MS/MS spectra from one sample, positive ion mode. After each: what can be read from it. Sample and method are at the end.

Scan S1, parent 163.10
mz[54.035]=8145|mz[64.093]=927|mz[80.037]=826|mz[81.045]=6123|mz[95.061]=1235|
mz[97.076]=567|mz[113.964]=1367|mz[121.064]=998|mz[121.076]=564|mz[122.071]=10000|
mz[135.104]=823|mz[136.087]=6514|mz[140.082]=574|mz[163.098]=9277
Low-mass fragments fit 122.071 C6H8N3+, 95.061 C5H7N2+, 81.045 C4H5N2+. Formula: undetermined. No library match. It comes off at 10.2 min.

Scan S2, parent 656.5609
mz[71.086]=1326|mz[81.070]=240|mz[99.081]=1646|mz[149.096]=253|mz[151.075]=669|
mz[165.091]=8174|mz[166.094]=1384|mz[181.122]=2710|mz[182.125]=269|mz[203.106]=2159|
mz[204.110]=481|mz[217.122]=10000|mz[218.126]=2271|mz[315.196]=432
Low-mass fragments fit 99.081 C6H11O+, 71.086 C5H11+. Formula: undetermined. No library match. It comes off at 10.1 min.

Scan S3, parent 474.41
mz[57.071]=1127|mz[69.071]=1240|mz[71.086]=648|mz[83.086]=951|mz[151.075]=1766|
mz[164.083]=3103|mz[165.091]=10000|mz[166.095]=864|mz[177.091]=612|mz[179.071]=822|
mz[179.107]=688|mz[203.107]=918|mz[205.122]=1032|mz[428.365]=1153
Low-mass fragments fit 83.086 C6H11+, 71.086 C5H11+, 69.071 C5H9+. Formula: undetermined. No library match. It comes off at 10.1 min.

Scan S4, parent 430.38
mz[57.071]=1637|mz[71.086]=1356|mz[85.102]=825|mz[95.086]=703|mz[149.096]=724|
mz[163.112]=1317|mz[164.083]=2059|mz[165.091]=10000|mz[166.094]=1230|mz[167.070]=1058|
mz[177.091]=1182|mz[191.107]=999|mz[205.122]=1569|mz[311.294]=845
Low-mass fragments fit 163.112 C11H15O+, 149.096 C10H13O+, 95.086 C7H11+, 85.102 C6H13+, 71.086 C5H11+, 57.071 C4H9+. Formula: undetermined. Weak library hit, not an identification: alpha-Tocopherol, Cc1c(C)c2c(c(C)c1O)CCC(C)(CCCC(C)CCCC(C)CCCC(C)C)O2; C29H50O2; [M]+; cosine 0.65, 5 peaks. It comes off at 10.2 min.

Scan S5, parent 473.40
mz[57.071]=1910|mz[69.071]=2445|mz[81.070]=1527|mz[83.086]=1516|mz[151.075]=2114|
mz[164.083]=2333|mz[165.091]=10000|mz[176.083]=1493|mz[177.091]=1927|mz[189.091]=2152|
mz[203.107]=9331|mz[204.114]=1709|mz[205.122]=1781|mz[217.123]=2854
Low-mass fragments fit 83.086 C6H11+, 81.070 C6H9+, 69.071 C5H9+. Formula: undetermined. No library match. It comes off at 10.0 min.

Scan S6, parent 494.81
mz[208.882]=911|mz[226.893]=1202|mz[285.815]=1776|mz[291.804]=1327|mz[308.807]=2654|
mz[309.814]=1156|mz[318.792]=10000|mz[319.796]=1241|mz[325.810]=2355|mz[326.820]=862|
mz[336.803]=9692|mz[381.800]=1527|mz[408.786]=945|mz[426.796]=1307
Reads as inorganic or metal-containing ion. It comes off at 10.2 min.

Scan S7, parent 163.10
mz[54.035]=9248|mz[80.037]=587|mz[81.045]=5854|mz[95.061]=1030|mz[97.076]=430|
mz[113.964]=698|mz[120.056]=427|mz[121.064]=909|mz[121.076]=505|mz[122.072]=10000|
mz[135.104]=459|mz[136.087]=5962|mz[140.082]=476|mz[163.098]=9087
Low-mass fragments fit 122.072 C6H8N3+, 95.061 C5H7N2+, 81.045 C4H5N2+. Formula: undetermined. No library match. It comes off at 9.9 min.

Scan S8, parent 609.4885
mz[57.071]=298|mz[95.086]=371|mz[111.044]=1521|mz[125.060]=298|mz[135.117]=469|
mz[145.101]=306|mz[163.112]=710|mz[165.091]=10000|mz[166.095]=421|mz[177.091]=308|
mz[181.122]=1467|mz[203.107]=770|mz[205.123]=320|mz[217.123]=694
Low-mass fragments fit 163.112 C11H15O+, 111.044 C6H7O2+. Formula: undetermined. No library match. It comes off at 10.1 min.

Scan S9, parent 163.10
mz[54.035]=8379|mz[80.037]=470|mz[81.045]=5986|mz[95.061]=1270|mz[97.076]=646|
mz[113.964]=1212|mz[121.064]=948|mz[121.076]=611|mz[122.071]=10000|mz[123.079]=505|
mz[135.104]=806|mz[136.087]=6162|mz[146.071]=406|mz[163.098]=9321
Low-mass fragments fit 95.061 C5H7N2+, 81.045 C4H5N2+. Formula: undetermined. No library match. It comes off at 10.1 min.

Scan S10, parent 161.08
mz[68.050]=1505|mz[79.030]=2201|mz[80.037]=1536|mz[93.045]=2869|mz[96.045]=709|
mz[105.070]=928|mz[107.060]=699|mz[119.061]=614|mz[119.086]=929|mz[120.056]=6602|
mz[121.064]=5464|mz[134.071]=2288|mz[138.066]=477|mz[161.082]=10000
Low-mass fragments fit 107.060 C6H7N2+, 96.045 C5H6NO+, 93.045 C5H5N2+, 79.030 C4H3N2+, 68.050 C4H6N+. Formula: undetermined. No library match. It comes off at 10.2 min.

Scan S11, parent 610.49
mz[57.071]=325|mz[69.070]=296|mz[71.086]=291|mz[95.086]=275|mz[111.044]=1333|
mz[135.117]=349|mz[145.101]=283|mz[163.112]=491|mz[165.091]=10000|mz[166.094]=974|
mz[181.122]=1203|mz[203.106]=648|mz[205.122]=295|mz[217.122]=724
Low-mass fragments fit 111.044 C6H7O2+. Formula: undetermined. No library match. It comes off at 10.1 min.

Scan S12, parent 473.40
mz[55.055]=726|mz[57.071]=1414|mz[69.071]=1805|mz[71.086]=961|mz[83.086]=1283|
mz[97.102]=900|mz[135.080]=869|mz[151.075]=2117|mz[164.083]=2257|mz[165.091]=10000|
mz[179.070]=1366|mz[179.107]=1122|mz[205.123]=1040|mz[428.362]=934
Low-mass fragments fit 135.080 C9H11O+, 97.102 C7H13+, 83.086 C6H11+, 71.086 C5H11+, 69.071 C5H9+, 57.071 C4H9+, 55.055 C4H7+. Formula: undetermined. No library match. It comes off at 10.2 min.

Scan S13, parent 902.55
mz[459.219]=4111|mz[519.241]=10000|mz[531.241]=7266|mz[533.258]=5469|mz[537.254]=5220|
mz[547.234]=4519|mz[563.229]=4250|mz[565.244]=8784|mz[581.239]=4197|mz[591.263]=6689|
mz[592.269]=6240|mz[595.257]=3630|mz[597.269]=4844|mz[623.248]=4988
Ion formula probably C55H73N4O7+. The selected precursor is its M+1 isotope peak. It comes off at 9.9 min.

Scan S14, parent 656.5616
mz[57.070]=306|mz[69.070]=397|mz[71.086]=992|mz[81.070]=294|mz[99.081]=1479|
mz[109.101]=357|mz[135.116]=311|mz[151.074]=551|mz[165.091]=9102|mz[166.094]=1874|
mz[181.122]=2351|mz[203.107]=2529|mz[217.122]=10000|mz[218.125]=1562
Low-mass fragments fit 99.081 C6H11O+, 71.086 C5H11+. Formula: undetermined. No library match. It comes off at 10.1 min.

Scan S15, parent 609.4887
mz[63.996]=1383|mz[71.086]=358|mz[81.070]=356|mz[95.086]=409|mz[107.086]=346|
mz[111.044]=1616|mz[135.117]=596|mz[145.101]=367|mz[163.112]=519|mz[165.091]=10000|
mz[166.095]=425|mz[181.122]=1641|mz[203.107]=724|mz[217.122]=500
Low-mass fragments fit 163.112 C11H15O+, 111.044 C6H7O2+. Formula: undetermined. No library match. It comes off at 10.2 min.

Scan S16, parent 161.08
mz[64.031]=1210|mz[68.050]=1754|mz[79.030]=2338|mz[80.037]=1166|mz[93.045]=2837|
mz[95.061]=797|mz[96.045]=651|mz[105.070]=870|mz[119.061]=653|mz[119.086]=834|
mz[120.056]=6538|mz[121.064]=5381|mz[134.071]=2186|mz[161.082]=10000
Low-mass fragments fit 96.045 C5H6NO+, 95.061 C5H7N2+, 93.045 C5H5N2+, 79.030 C4H3N2+, 68.050 C4H6N+. Formula: undetermined. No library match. It comes off at 10.2 min.

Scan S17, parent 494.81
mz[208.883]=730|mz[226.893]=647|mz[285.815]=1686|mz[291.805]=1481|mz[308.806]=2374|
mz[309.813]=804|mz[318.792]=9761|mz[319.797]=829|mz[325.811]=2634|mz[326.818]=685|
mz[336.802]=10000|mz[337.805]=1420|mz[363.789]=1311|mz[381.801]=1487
Reads as inorganic or metal-containing ion. It comes off at 10.1 min.

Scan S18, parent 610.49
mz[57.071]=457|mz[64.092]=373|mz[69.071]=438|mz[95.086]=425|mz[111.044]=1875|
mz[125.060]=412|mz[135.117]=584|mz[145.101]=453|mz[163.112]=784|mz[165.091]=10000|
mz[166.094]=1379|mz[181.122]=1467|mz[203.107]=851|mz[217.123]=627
Low-mass fragments fit 163.112 C11H15O+, 111.044 C6H7O2+. Formula: undetermined. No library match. It comes off at 10.0 min.

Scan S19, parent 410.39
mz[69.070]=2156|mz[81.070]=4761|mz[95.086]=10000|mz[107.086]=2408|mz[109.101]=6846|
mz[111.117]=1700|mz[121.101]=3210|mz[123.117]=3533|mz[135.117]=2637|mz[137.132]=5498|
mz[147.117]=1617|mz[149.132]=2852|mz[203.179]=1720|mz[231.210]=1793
Low-mass fragments fit 149.132 C11H17+, 147.117 C11H15+, 137.132 C10H17+, 123.117 C9H15+, 111.117 C8H15+, 109.101 C8H13+, 107.086 C8H11+, 95.086 C7H11+, 81.070 C6H9+, 69.070 C5H9+. Formula: undetermined. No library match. It comes off at 10.0 min.

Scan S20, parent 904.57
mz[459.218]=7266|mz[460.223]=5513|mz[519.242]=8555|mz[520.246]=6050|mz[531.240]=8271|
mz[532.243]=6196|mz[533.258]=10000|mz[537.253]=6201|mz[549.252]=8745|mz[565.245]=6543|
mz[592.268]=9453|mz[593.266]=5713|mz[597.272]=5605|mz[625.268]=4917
Ion formula probably C55H75N4O7+. The selected precursor is its M+1 isotope peak. It comes off at 9.9 min.

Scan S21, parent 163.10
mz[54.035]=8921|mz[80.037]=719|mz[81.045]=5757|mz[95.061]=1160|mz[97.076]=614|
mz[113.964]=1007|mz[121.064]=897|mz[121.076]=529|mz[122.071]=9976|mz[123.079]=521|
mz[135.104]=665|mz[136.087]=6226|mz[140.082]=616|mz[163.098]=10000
Low-mass fragments fit 95.061 C5H7N2+, 81.045 C4H5N2+. Formula: undetermined. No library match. It comes off at 10.1 min.

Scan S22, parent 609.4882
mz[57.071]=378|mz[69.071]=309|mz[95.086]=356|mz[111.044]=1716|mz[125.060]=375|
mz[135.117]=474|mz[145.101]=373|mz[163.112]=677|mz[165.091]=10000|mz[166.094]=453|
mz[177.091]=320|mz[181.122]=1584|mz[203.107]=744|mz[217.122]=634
Low-mass fragments fit 163.112 C11H15O+, 111.044 C6H7O2+. Formula: undetermined. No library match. It comes off at 10.0 min.

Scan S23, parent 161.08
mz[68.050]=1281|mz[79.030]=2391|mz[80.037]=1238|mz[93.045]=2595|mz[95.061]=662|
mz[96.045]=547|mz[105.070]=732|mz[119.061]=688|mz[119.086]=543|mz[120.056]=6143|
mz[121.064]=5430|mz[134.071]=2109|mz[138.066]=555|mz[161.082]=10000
Low-mass fragments fit 96.045 C5H6NO+, 95.061 C5H7N2+, 93.045 C5H5N2+, 79.030 C4H3N2+, 68.050 C4H6N+. Formula: undetermined. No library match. It comes off at 9.9 min.

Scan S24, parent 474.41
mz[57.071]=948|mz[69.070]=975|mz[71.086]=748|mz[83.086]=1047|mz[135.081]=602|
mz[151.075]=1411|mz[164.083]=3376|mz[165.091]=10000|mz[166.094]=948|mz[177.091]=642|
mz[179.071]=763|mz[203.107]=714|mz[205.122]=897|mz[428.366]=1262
Low-mass fragments fit 135.081 C9H11O+, 83.086 C6H11+, 71.086 C5H11+, 69.070 C5H9+, 57.071 C4H9+. Formula: undetermined. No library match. It comes off at 10.2 min.

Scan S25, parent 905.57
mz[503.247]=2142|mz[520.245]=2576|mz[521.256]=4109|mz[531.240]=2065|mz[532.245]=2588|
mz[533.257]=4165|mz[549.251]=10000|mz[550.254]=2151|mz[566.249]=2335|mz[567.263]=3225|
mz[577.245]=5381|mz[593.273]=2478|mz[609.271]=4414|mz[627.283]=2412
Ion C55H75N4O7+, likely [M+H]+ of C55H74N4O7; structure open. Likely class: Tetrapyrroles and derivatives. The selected precursor is its M+2 isotope peak. It comes off at 9.9 min.

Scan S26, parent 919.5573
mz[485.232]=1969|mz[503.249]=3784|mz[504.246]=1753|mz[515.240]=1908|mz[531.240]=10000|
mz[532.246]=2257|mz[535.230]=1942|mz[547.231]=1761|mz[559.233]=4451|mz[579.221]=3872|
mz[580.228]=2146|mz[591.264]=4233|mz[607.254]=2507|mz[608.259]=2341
Formula: undetermined. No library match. It comes off at 10.2 min.

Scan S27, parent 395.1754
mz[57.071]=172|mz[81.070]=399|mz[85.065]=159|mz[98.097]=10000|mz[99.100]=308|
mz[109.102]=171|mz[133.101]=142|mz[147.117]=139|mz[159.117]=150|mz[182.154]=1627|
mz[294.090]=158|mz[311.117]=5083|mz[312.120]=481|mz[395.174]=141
Low-mass fragments fit 98.097 C6H12N+. Formula: undetermined. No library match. It comes off at 10.2 min.

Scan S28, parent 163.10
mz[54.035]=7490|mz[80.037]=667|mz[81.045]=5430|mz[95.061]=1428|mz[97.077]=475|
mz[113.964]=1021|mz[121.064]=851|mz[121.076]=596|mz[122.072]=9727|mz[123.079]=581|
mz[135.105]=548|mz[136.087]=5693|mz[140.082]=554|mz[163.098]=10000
Low-mass fragments fit 122.072 C6H8N3+, 121.076 C7H9N2+, 95.061 C5H7N2+, 81.045 C4H5N2+. Formula: undetermined. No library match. It comes off at 10.0 min.

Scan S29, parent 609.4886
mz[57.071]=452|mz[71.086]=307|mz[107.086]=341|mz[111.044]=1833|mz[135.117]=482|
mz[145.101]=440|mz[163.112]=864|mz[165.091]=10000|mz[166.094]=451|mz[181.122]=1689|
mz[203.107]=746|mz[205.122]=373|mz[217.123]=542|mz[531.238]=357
Low-mass fragments fit 163.112 C11H15O+, 111.044 C6H7O2+. Formula: undetermined. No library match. It comes off at 10.0 min.

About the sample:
Organism: Euphorbiaceae
Instrument: Q-Exactive Plus
Preparation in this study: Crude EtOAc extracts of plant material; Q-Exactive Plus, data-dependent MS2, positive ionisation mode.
Extract: ethyl acetate
Material: plant crude extract
Setting: New Caledonia
Method: Q-Exactive Plus, ddMS2, positive mode
Project: New Caledonian Euphorbiaceae part1
